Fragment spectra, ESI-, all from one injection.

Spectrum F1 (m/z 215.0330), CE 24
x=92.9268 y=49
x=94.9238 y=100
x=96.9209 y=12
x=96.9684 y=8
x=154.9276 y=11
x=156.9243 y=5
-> Likely inorganic or metal-containing ion. This scan alone may not settle the call. tR 63 s.

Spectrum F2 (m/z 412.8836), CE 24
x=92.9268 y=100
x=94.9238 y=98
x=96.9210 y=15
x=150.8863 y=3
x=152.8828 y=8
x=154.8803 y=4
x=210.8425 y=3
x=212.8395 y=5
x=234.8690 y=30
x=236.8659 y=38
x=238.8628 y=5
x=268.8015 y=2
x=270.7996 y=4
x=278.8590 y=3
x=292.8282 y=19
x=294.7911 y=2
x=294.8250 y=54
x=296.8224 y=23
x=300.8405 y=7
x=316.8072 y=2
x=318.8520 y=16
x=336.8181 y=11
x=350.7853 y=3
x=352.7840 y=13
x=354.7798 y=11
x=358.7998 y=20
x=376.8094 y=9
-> Likely inorganic or metal-containing ion. tR 63 s.

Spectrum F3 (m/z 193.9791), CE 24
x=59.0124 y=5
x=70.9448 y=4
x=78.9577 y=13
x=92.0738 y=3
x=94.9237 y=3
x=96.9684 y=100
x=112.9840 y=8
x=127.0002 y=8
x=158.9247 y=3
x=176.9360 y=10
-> Likely inorganic or metal-containing ion. tR 63 s.

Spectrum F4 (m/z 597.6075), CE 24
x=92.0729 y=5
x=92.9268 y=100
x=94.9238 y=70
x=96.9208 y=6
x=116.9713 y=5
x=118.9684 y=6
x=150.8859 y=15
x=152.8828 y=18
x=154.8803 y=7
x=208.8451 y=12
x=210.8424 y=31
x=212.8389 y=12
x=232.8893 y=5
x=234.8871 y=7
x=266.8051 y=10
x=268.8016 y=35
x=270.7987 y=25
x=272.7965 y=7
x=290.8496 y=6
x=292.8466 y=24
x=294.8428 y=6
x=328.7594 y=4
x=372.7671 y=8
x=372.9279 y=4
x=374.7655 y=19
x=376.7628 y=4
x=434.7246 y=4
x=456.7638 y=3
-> Likely inorganic or metal-containing ion. tR 63 s.

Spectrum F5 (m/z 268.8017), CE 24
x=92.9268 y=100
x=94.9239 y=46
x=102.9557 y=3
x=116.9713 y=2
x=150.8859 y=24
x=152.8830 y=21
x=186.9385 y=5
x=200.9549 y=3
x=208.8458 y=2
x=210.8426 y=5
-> Likely inorganic or metal-containing ion. tR 64 s.

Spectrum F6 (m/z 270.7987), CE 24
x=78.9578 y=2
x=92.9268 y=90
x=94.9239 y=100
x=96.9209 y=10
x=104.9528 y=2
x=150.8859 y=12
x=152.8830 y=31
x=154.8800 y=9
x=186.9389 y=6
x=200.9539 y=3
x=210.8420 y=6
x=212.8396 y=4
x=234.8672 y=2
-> Likely inorganic or metal-containing ion. tR 64 s.

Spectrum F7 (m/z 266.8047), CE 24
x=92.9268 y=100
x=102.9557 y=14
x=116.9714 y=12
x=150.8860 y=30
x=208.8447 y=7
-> Probably not a sample metabolite as such: salt cluster ion, Cl5Na4-. tR 64 s.

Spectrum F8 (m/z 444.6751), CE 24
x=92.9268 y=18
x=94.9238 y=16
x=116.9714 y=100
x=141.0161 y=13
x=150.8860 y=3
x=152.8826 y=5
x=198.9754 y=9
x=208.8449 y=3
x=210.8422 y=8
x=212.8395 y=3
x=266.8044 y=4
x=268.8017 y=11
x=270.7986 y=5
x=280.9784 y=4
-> Likely inorganic or metal-containing ion. tR 64 s.

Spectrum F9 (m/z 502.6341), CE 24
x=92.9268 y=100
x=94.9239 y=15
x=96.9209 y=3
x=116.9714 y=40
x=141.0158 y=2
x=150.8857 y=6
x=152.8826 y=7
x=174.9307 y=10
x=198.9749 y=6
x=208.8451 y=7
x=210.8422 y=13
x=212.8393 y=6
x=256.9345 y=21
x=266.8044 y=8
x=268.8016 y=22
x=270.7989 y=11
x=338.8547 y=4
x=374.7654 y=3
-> Likely inorganic or metal-containing ion. tR 64 s.

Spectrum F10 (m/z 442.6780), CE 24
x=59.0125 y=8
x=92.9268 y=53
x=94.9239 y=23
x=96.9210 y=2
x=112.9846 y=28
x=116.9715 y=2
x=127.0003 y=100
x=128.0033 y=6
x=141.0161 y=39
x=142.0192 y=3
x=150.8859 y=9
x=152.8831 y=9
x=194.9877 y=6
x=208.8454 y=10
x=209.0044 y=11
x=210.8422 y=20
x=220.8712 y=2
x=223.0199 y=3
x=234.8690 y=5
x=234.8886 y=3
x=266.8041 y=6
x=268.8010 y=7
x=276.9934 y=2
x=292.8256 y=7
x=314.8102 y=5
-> Likely inorganic or metal-containing ion. This scan alone may not settle the call. The spectrum may be mixed. tR 64 s.

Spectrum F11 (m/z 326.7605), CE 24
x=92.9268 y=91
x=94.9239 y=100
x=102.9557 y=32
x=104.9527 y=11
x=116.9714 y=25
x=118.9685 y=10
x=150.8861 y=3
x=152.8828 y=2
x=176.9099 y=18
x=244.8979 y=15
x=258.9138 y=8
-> Likely inorganic or metal-containing ion. The spectrum may be mixed. tR 64 s.

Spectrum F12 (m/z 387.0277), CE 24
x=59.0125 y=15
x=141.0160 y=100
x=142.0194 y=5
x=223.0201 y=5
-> Probably not a sample metabolite as such: salt cluster ion, C10H15O10Na4-. tR 64 s.

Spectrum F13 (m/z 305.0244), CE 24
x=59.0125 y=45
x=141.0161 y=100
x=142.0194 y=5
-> Probably not a sample metabolite as such: salt cluster ion, C8H12O8Na3-. tR 64 s.

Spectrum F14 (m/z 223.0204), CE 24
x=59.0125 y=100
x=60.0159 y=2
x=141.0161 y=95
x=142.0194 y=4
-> Probably not a sample metabolite as such: salt cluster ion, C6H9O6Na2-. tR 65 s.

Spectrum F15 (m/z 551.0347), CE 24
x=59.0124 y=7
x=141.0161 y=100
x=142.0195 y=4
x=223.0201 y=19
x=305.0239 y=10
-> Probably not a sample metabolite as such: salt cluster ion, C14H21O14Na6-. tR 65 s.

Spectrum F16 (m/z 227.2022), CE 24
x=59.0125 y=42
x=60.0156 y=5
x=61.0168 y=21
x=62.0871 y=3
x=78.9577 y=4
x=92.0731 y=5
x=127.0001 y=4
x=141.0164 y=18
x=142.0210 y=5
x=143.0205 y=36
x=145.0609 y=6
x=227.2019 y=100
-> Ion formula probably C14H27O2-. tR 65 s.

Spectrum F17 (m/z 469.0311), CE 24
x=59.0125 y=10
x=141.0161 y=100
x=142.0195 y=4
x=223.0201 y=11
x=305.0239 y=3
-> Probably not a sample metabolite as such: salt cluster ion, C12H18O12Na5-. tR 66 s.

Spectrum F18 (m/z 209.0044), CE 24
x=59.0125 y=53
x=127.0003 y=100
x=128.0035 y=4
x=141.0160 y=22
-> Probably not a sample metabolite as such: salt cluster ion, C5H7O6Na2-. tR 66 s.

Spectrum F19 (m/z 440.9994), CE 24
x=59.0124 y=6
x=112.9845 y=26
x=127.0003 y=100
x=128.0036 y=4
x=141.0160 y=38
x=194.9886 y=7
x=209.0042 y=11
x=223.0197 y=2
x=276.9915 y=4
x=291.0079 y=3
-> Probably not a sample metabolite as such: salt cluster ion, C10H12O10F3Na4-. tR 66 s.

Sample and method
Organism or sample type: Homo sapiens
MS platform: Thermo Q Exactive Orbitrap
Preparation in this study: Cells extracted with cold methanol (2e6 cells/mL), 30 min at -20C, clarified by centrifugation. Reversed-phase UPLC HSS T3, Q Exactive Orbitrap, top10 DDA, positive and negative modes; LipidSearch.
Study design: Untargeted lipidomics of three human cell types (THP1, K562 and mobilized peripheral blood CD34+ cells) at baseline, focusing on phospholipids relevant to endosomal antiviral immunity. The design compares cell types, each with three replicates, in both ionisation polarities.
Strain: mobilized peripheral blood CD34+ cells
Material: cultured cells
Run details: group: mPB-CD34+; chromatography: Reversed phase; ACQUITY UPLC HSS T3 (150 x 2.1mm,1.8um)
Project: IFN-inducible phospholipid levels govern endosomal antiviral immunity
